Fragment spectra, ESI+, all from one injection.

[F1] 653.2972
[mass = 79.055 i = 8 id = C6H7+ | mass = 81.071 i = 29 id = C6H9+ | mass = 83.086 i = 8 id = C6H11+ | mass = 93.070 i = 12 id = C7H9+ | mass = 95.086 i = 28 id = C7H11+ | mass = 105.070 i = 8 id = C8H9+ | mass = 107.086 i = 11 id = C8H11+ | mass = 109.101 i = 20 id = C8H13+ | mass = 119.086 i = 10 id = C9H11+ | mass = 121.102 i = 11 id = C9H13+ | mass = 123.117 i = 10 id = C9H15+ | mass = 133.101 i = 9 id = C10H13+ | mass = 135.117 i = 9 id = C10H15+ | mass = 147.117 i = 8 id = C11H15+ | mass = 149.133 i = 7 id = C11H17+ | mass = 161.133 i = 5 id = C12H17+ | mass = 171.138 i = 6 id = C10H19O2+ | mass = 175.148 i = 6 id = C13H19+ | mass = 337.274 i = 19 | mass = 339.290 i = 6 | mass = 421.238 i = 5 | mass = 465.230 i = 30 id = C29H29N4O2+ (loss of C8H12O5) | mass = 479.243 i = 8 id = C29H35O6+ (loss of C8H6N4O) | mass = 480.252 i = 12 | mass = 503.245 i = 40 | mass = 535.271 i = 51 | mass = 551.268 i = 6 | mass = 561.252 i = 8 | mass = 566.291 i = 10 id = C36H40NO5+ (loss of CHN3O2) | mass = 579.260 i = 95 id = C34H35N4O5+ (loss of C3H6O2) | mass = 593.277 i = 7 id = C35H37N4O5+ (loss of C2H4O2) | mass = 594.282 i = 22 | mass = 599.505 i = 37 | mass = 617.514 i = 17 | mass = 621.270 i = 27 | mass = 653.297 i = 100 id = C37H41N4O7+ (precursor)]
Best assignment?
Ion C37H41N4O7+, likely [M+H]+ of C37H40N4O7; structure open. Likely class: Tetrapyrroles and derivatives. This scan alone may not settle the call. (p = 0.89). tR 11.8 min.
Structure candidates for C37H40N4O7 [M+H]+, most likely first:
  C=Cc1c(C)c2cc3nc(c4c5nc(cc6[nH]c(cc1[nH]2)c(C)c6CC)C(C)=C5C(=O)OC4(OC)C(=O)OC)C(CCC(=O)OC)C3C 0.27
  C=Cc1c2[nH]c(c1C)C=C1N=C(C(=C(O)C(=O)OC)C3=NC(=CC4=NC(=C2)C(C)=C4CC)C(C)=C3C(=O)OC)C(CCC(=O)OC)C1C 0.22
  CCC1=C(C=O)c2cc3[nH]c(cc4nc(c5c6[nH]c(cc1n2)c(C)c6C(=O)C5(OC)C(=O)OC)C(CCC(=O)OC)C4C)c(C)c3CC (in silico) 0.03
  other 0.48

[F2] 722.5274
[mass = 81.071 i = 9 id = C6H9+ | mass = 85.102 i = 13 id = C6H13+ | mass = 93.070 i = 5 id = C7H9+ | mass = 95.086 i = 11 id = C7H11+ | mass = 107.086 i = 6 id = C8H11+ | mass = 109.102 i = 7 id = C8H13+ | mass = 121.102 i = 6 id = C9H13+ | mass = 123.081 i = 5 id = C8H11O+ | mass = 123.117 i = 5 id = C9H15+ | mass = 133.101 i = 6 id = C10H13+ | mass = 135.117 i = 4 id = C10H15+ | mass = 145.101 i = 5 id = C11H13+ | mass = 147.117 i = 5 id = C11H15+ | mass = 157.101 i = 5 id = C12H13+ | mass = 159.117 i = 6 id = C12H15+ | mass = 161.133 i = 4 id = C12H17+ | mass = 236.149 i = 4 | mass = 255.232 i = 17 | mass = 327.078 i = 73 id = C18H16O4P+ | mass = 453.218 i = 38 id = C27H34O4P+ | mass = 579.361 i = 38 id = C36H52O4P+ (loss of C9H21N) | mass = 705.501 i = 100 id = C45H70O4P+ (loss of NH3)]
What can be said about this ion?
Best ion formula, uncertain: C45H73NO4P+. (p = 0.51). tR 11.8 min.
Structure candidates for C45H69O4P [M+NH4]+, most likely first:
  tris(4-nonylphenyl) phosphate, CCCCCCCCCc1ccc(OP(=O)(Oc2ccc(CCCCCCCCC)cc2)Oc2ccc(CCCCCCCCC)cc2)cc1 0.20
  tris(2-nonylphenyl) phosphate, CCCCCCCCCc1ccccc1OP(=O)(Oc1ccccc1CCCCCCCCC)Oc1ccccc1CCCCCCCCC 0.05
  (3-nonylphenyl) bis(4-nonylphenyl) phosphate, CCCCCCCCCc1ccc(OP(=O)(Oc2ccc(CCCCCCCCC)cc2)Oc2cccc(CCCCCCCCC)c2)cc1 0.03
  CC(C)CCCCCCc1ccc(OP(=O)(Oc2ccc(CCCCCCC(C)C)cc2)Oc2ccc(CCCCCCC(C)C)cc2)cc1 (in silico) 0.03
  other 0.69

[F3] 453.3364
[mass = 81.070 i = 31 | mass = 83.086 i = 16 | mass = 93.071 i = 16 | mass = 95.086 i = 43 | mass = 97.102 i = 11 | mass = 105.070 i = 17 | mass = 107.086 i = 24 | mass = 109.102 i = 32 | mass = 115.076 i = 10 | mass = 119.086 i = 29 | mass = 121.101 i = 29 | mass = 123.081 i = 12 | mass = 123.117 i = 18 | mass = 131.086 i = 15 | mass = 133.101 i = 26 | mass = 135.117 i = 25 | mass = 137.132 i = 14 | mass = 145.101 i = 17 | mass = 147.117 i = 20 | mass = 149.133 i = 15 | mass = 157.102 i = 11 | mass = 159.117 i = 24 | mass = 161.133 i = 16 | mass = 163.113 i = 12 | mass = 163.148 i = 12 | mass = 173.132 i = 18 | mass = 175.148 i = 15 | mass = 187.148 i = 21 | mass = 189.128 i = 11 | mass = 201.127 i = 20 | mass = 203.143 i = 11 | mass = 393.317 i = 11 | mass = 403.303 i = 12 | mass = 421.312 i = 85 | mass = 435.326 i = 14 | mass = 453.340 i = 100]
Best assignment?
Precursor loses H2O to 435.326, CH4O to 421.312, C2H4O2 to 393.317. Small ions: 163.148 C12H19+, 161.133 C12H17+, 159.117 C12H15+, 157.102 C12H13+, 149.133 C11H17+, 147.117 C11H15+, 145.101 C11H13+, 137.132 C10H17+, 135.117 C10H15+, 133.101 C10H13+, 131.086 C10H11+, 123.117 C9H15+, 123.081 C8H11O+, 121.101 C9H13+, 119.086 C9H11+, 115.076 C6H11O2+, 109.102 C8H13+, 107.086 C8H11+, 105.070 C8H9+, 97.102 C7H13+, 81.070 C6H9+. tR 11.8 min.

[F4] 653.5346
[mass = 79.055 i = 16 id = C6H7+ | mass = 81.071 i = 60 id = C6H9+ | mass = 83.086 i = 22 id = C6H11+ | mass = 91.055 i = 9 id = C7H7+ | mass = 93.070 i = 27 id = C7H9+ | mass = 95.086 i = 63 id = C7H11+ | mass = 97.102 i = 17 id = C7H13+ | mass = 105.070 i = 15 id = C8H9+ | mass = 107.086 i = 26 id = C8H11+ | mass = 109.102 i = 37 id = C8H13+ | mass = 119.086 i = 20 id = C9H11+ | mass = 121.101 i = 29 id = C9H13+ | mass = 123.117 i = 17 id = C9H15+ | mass = 131.086 i = 9 id = C10H11+ | mass = 133.101 i = 19 id = C10H13+ | mass = 135.117 i = 24 id = C10H15+ | mass = 137.132 i = 8 id = C10H17+ | mass = 145.101 i = 10 id = C11H13+ | mass = 147.117 i = 15 id = C11H15+ | mass = 149.133 i = 14 id = C11H17+ | mass = 161.132 i = 14 id = C12H17+ | mass = 163.148 i = 12 id = C12H19+ | mass = 173.132 i = 10 id = C13H17+ | mass = 175.148 i = 11 id = C13H19+ | mass = 243.212 i = 9 id = C18H27+ | mass = 245.227 i = 11 id = C18H29+ | mass = 261.222 i = 11 id = C18H29O+ | mass = 263.237 i = 14 id = C18H31O+ | mass = 337.274 i = 100 id = C21H37O3+ | mass = 339.289 i = 15 | mass = 465.229 i = 10 | mass = 503.245 i = 10 | mass = 535.272 i = 10 | mass = 579.260 i = 26 | mass = 599.504 i = 76 id = C39H67O4+ (loss of 3 H2O) | mass = 617.516 i = 41 id = C39H69O5+ (loss of 2 H2O)]
What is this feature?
Best ion formula, uncertain: C39H73O7+. tR 11.8 min.

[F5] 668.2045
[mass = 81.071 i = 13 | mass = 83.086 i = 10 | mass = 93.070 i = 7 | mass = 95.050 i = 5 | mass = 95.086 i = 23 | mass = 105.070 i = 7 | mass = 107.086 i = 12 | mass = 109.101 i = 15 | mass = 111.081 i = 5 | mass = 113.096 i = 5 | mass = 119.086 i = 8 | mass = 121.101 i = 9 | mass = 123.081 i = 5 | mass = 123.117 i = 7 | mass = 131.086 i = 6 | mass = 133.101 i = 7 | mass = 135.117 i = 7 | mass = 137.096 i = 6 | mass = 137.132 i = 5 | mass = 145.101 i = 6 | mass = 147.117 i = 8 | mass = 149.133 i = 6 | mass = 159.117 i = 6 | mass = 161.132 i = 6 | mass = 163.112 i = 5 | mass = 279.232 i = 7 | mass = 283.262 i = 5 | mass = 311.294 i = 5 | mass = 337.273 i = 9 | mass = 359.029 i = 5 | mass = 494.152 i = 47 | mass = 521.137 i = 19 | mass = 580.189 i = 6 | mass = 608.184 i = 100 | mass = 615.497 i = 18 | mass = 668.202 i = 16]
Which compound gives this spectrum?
Candidate ion formulas, none certain: C26H38NO19+ (80% of fragment height). Precursor loses C2H4O2 to 608.184. Small ions: 159.117 C12H15+, 149.133 C11H17+, 147.117 C11H15+, 137.096 C9H13O+, 135.117 C10H15+, 133.101 C10H13+, 131.086 C10H11+, 123.117 C9H15+, 121.101 C9H13+, 119.086 C9H11+, 109.101 C8H13+, 107.086 C8H11+, 105.070 C8H9+, 93.070 C7H9+, 83.086 C6H11+. tR 11.9 min.

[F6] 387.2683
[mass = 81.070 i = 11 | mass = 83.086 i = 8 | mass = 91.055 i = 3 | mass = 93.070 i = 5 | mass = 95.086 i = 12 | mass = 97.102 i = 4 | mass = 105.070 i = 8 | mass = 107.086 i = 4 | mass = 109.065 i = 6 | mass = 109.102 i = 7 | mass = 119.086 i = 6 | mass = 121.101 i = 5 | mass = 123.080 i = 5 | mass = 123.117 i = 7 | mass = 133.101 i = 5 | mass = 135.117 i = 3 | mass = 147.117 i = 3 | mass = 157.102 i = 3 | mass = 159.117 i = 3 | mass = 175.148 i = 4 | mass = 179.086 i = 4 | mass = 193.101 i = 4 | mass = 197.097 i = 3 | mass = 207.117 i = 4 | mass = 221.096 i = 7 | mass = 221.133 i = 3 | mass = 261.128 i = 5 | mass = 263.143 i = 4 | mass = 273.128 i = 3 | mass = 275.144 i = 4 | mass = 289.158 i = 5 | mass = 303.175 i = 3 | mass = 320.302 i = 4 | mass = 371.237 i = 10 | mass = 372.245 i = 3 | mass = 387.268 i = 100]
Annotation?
Candidate ion formulas, none certain: C28H35O+ (90% of fragment height). Assuming C28H35O+: fragments: 371.237 C27H31O+, 303.175 C22H23O+, 289.158 C21H21O+, 275.144 C20H19O+, 273.128 C20H17O+, 263.143 C19H19O+, 261.128 C19H17O+, 221.133 C17H17+, 221.096 C16H13O+, 207.117 C16H15+, 197.097 C14H13O+, 193.101 C15H13+, 179.086 C14H11+, 175.148 C13H19+, 159.117 C12H15+, 157.102 C12H13+, 147.117 C11H15+, 135.117 C10H15+, 133.101 C10H13+, 123.117 C9H15+, 123.080 C8H11O+, 121.101 C9H13+, 119.086 C9H11+, 109.102 C8H13+, 109.065 C7H9O+, 107.086 C8H11+, 105.070 C8H9+, 97.102 C7H13+, 95.086 C7H11+, 93.070 C7H9+, 91.055 C7H7+, 83.086 C6H11+, 81.070 C6H9+. tR 11.9 min.

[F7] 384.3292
[mass = 79.055 i = 11 id = C6H7+ | mass = 81.070 i = 88 id = C6H9+ | mass = 83.086 i = 52 id = C6H11+ | mass = 91.055 i = 11 id = C7H7+ | mass = 93.070 i = 21 id = C7H9+ | mass = 95.086 i = 100 id = C7H11+ | mass = 97.065 i = 12 id = C6H9O+ | mass = 97.102 i = 47 id = C7H13+ | mass = 100.076 i = 13 id = C5H10NO+ | mass = 105.070 i = 13 id = C8H9+ | mass = 107.086 i = 21 id = C8H11+ | mass = 109.101 i = 64 id = C8H13+ | mass = 111.081 i = 13 id = C7H11O+ | mass = 111.117 i = 18 id = C8H15+ | mass = 114.092 i = 15 id = C6H12NO+ | mass = 119.086 i = 16 id = C9H11+ | mass = 121.101 i = 35 id = C9H13+ | mass = 123.117 i = 34 id = C9H15+ | mass = 125.096 i = 10 id = C8H13O+ | mass = 128.107 i = 9 id = C7H14NO+ | mass = 133.101 i = 25 id = C10H13+ | mass = 135.117 i = 31 id = C10H15+ | mass = 137.133 i = 17 id = C10H17+ | mass = 147.117 i = 20 id = C11H15+ | mass = 149.133 i = 18 id = C11H17+ | mass = 151.148 i = 9 id = C11H19+ | mass = 161.132 i = 18 id = C12H17+ | mass = 163.148 i = 10 id = C12H19+ | mass = 173.136 i = 10 id = C10H21S+ | mass = 175.148 i = 16 id = C13H19+ | mass = 189.164 i = 9 id = C14H21+ (loss of C9H25NOS) | mass = 301.289 i = 48 id = C22H37+ (loss of CH9NOS) | mass = 319.299 i = 95 id = C22H39O+ (loss of CH7NS) | mass = 336.326 i = 48 id = C22H42NO+ (loss of CH4S) | mass = 367.303 i = 17 id = C23H43OS+ (loss of NH3) | mass = 384.330 i = 20 id = C23H46NOS+ (precursor)]
What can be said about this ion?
Ion C23H46NOS+, likely [M+H]+ of C23H45NOS; structure open. (p = 0.85). tR 11.9 min.

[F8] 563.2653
[mass = 420.230 i = 5 | mass = 421.238 i = 10 | mass = 476.217 i = 9 | mass = 488.221 i = 4 | mass = 503.244 i = 69 id = C32H31N4O2+ (loss of C2H4O2) | mass = 504.251 i = 9 | mass = 535.270 i = 100 id = C33H35N4O3+ (loss of CO) | mass = 563.265 i = 83 id = C34H35N4O4+ (precursor)]
Annotation?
Best ion formula, uncertain: C34H35N4O4+. Likely class: Tetrapyrroles and derivatives. (p = 0.82). tR 11.9 min.
Structure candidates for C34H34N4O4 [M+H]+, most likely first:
  C=CC1=C(C)c2cc3[nH]c(cc4nc(cc5[nH]c(cc1n2)c(C)c5CCC(=O)O)C(CCOC=O)=C4C)c(C)c3C=C 0.20
  other 0.80

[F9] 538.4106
[mass = 81.070 i = 50 id = C6H9+ | mass = 93.070 i = 40 id = C7H9+ | mass = 95.086 i = 75 id = C7H11+ | mass = 107.086 i = 42 id = C8H11+ | mass = 109.102 i = 60 id = C8H13+ | mass = 119.086 i = 36 id = C9H11+ | mass = 121.101 i = 52 id = C9H13+ | mass = 123.117 i = 36 id = C9H15+ | mass = 131.086 i = 20 id = C10H11+ | mass = 133.101 i = 30 id = C10H13+ | mass = 135.117 i = 41 id = C10H15+ | mass = 145.101 i = 34 id = C11H13+ | mass = 147.117 i = 37 id = C11H15+ | mass = 149.133 i = 35 id = C11H17+ | mass = 159.117 i = 27 id = C12H15+ | mass = 161.133 i = 24 id = C12H17+ | mass = 163.148 i = 26 id = C12H19+ | mass = 173.133 i = 20 id = C13H17+ | mass = 175.148 i = 20 id = C13H19+ | mass = 187.148 i = 24 id = C14H19+ | mass = 189.165 i = 21 id = C14H21+ | mass = 264.269 i = 26 id = C18H34N+ | mass = 282.278 i = 72 | mass = 283.284 i = 55 | mass = 379.299 i = 25 | mass = 397.310 i = 68 | mass = 401.341 i = 21 id = C27H45O2+ (loss of C4H11NO4) | mass = 407.294 i = 21 id = C28H39O2+ (loss of C3H17NO4) | mass = 411.327 i = 28 id = C28H43O2+ (loss of C3H13NO4) | mass = 425.305 i = 27 id = C28H41O3+ (loss of C3H15NO3) | mass = 429.336 i = 100 id = C28H45O3+ (loss of C3H11NO3) | mass = 439.316 i = 51 | mass = 457.330 i = 49 | mass = 461.361 i = 21 | mass = 471.344 i = 53 | mass = 489.356 i = 20]
Which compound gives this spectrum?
Best ion formula, uncertain: C31H56NO6+. (p = 0.90). tR 12.0 min.

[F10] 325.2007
[mass = 93.070 i = 4 id = C7H9+ | mass = 95.086 i = 6 id = C7H11+ | mass = 109.102 i = 4 id = C8H13+ | mass = 111.044 i = 7 id = C6H7O2+ | mass = 153.055 i = 8 id = C8H9O3+ (loss of C10H20O2) | mass = 173.132 i = 4 id = C13H17+ (loss of C5H12O5) | mass = 191.107 i = 9 id = C12H15O2+ (loss of C6H14O3) | mass = 209.117 i = 100 id = C12H17O3+ (loss of C6H12O2) | mass = 219.102 i = 4 | mass = 237.112 i = 86 id = C13H17O4+ (loss of C5H12O) | mass = 269.138 i = 19 id = C14H21O5+ (loss of C4H8) | mass = 284.294 i = 9 | mass = 293.178 i = 7]
Identity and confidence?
Ion C18H29O5+, likely [M+H]+ of C18H28O5; structure open. (p = 0.81). tR 12.0 min.

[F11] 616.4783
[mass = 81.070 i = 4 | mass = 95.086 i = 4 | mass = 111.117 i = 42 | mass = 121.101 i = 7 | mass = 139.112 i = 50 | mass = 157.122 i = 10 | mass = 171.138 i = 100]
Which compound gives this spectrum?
Candidate ion formulas, none certain: C34H66NO8+ (94% of fragment height). Assuming C34H66NO8+: peaks explained: 171.138 C10H19O2+, 157.122 C9H17O2+, 139.112 C9H15O+, 121.101 C9H13+, 111.117 C8H15+, 95.086 C7H11+, 81.070 C6H9+. tR 12.1 min.

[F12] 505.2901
[mass = 281.040 i = 56 id = C13H14O3PS+ | mass = 337.102 i = 60 id = C17H22O3PS+ (loss of C12H24) | mass = 393.165 i = 100 id = C21H30O3PS+ (loss of C8H16) | mass = 449.227 i = 18 id = C25H38O3PS+ (loss of C4H8)]
Best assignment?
Best ion formula, uncertain: C29H46O3PS+. (p = 0.73). tR 12.1 min.
Structure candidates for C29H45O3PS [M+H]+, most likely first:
  CSP(=O)(Oc1ccc(C(C)(C)C)cc1C(C)(C)C)Oc1ccc(C(C)(C)C)cc1C(C)(C)C (in silico) 0.16
  other 0.84

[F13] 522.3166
[mass = 281.040 i = 35 | mass = 311.295 i = 5 | mass = 337.102 i = 51 id = C17H22O3PS+ (loss of C12H27N) | mass = 393.165 i = 100 id = C21H30O3PS+ (loss of C8H19N) | mass = 449.227 i = 41 id = C25H38O3PS+ (loss of C4H11N) | mass = 505.290 i = 14 id = C29H46O3PS+ (loss of NH3)]
Best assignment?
Best ion formula, uncertain: C29H49NO3PS+. Another ion of the same compound would help confirm this. (p = 0.72). tR 12.1 min.

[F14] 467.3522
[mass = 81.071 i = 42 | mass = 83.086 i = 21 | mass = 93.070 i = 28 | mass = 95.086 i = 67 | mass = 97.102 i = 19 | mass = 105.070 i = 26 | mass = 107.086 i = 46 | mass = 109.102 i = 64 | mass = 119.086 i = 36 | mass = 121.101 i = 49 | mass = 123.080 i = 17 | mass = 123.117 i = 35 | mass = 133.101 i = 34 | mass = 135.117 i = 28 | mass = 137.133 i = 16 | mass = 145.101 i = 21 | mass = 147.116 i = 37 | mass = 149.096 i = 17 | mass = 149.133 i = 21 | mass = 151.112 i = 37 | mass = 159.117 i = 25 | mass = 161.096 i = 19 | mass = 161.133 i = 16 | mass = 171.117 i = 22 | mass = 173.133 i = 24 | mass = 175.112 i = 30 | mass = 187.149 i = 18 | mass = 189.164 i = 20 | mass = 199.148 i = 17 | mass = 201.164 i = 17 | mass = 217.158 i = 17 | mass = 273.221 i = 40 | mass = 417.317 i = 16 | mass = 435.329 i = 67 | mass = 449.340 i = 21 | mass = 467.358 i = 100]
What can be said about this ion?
Small ions: 173.133 C13H17+, 171.117 C13H15+, 161.133 C12H17+, 159.117 C12H15+, 151.112 C10H15O+, 149.133 C11H17+, 149.096 C10H13O+, 137.133 C10H17+, 135.117 C10H15+, 133.101 C10H13+, 123.117 C9H15+, 123.080 C8H11O+, 121.101 C9H13+, 119.086 C9H11+, 109.102 C8H13+, 107.086 C8H11+, 105.070 C8H9+, 97.102 C7H13+, 95.086 C7H11+, 93.070 C7H9+, 83.086 C6H11+. tR 12.1 min.

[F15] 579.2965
[mass = 81.071 i = 5 id = C6H9+ | mass = 95.086 i = 7 id = C7H11+ | mass = 109.102 i = 6 id = C8H13+ | mass = 133.102 i = 5 id = C10H13+ | mass = 407.224 i = 14 id = C27H27N4+ (loss of C8H12O4) | mass = 421.239 i = 18 | mass = 422.244 i = 11 id = C25H32N3O3+ (loss of C10H7NO) | mass = 475.215 i = 4 | mass = 476.221 i = 4 | mass = 477.229 i = 9 id = C30H29N4O2+ (loss of C5H10O2) | mass = 503.242 i = 9 | mass = 504.254 i = 7 id = C34H34NO3+ (loss of CH5N3O) | mass = 508.286 i = 5 id = C34H38NO3+ (loss of CHN3O) | mass = 535.273 i = 4 | mass = 547.269 i = 7 | mass = 564.273 i = 92 id = C34H36N4O4+• | mass = 579.299 i = 100 id = C35H39N4O4+ (precursor)]
Which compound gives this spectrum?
Ion C35H39N4O4+, likely [M+H]+ of C35H38N4O4; structure open. This scan alone may not settle the call. (p = 0.88). tR 12.2 min.
Structure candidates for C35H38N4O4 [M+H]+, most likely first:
  CCC1=C(C)C2=NC1=CC1=C(C)C3=C(O)CC(=C4NC(=C(C)C5=NC(=C2)C(C(C)=O)=C5C)C(C)C4CCC(=O)OC)C3=N1 0.10
  CCC(O)=C1C2=NC(=C1C)C=C1NC(=C3CC(=O)C4=C(C)C(=CC5=NC(=C2)C(C)=C5CC)N=C34)C(CCC(=O)OC)C1C 0.04
  other 0.86

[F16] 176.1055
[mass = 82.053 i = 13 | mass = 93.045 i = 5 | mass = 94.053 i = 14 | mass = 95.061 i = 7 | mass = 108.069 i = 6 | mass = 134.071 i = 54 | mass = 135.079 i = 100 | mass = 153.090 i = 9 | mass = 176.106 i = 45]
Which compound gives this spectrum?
Small ions: 134.071 C7H8N3+. tR 12.2 min.

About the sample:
Source given for the study: environmental samples
MS platform: Q Exactive
Preparation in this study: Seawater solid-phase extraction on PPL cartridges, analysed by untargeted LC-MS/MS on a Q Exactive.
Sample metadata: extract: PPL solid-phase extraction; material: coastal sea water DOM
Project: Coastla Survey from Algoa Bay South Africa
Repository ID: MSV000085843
